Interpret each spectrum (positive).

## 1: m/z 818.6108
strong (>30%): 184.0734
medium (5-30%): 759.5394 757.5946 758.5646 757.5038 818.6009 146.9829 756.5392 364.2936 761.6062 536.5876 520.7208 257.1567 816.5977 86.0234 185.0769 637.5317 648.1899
Tentatively the lipid PC O-40:7 (C48H84NO7P, [M+H]+). A better scan would help confirm this. RT = 10.0 min.
Assigned peaks: 761.6062 C46H84NO5P+• | 758.5646 C46H79O6P+• | 86.0234 C3H4NO2+

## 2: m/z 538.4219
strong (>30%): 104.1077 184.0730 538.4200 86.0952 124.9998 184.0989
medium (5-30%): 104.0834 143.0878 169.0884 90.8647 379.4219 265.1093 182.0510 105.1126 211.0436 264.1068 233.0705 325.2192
Tentatively the lipid LPC O-20:0 (C28H60NO6P, [M+H]+). RT = 8.5 min

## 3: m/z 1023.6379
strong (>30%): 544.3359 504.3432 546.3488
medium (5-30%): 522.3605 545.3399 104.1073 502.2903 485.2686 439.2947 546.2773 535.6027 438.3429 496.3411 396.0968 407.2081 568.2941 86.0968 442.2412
Fragments with one fitting formula: 104.1073 C5H14NO+, 86.0968 C5H12N+. Often a marker: 104.1073 (choline); isomers are possible. RT = 6.8 min

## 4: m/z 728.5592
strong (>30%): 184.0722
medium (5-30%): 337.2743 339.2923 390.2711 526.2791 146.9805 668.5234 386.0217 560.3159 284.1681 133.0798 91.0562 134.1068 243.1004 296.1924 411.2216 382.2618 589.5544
Ion C41H79NO7P+, likely [M+H]+ of C41H78NO7P; structure open. Class: Glycerophospholipids. RT = 7.4 min.
Assigned peaks: 589.5544 C39H73O3+ | 339.2923 C24H37N+• | 337.2743 C21H37O3+

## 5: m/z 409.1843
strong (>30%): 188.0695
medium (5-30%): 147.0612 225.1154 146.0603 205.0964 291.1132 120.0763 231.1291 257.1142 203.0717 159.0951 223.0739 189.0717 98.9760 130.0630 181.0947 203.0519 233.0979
Ion formula probably C19H30NaO8+. This spectrum alone may not be enough to confirm it. RT = 2.2 min

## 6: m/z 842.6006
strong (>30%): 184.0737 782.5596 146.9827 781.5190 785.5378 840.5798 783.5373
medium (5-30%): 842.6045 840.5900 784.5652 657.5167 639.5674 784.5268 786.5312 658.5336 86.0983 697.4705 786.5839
Ion formula probably C48H86NNaO7P+. This ion alone may not settle the call. RT = 9.0 min.
Assigned peaks: 842.6045 C48H86NNaO7P+ precursor | 786.5839 C47H81NO6P+ | 785.5378 C44H77NNaO7P+• | 784.5268 C44H76NNaO7P+ | 782.5596 C46H80NaO6P+• | 146.9827 C2H5NaO4P+

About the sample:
Species: Homo sapiens
Instrument: maXis
Sample: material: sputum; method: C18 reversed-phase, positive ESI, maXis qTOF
Data set: Cross Sectional CF Sputum Samples
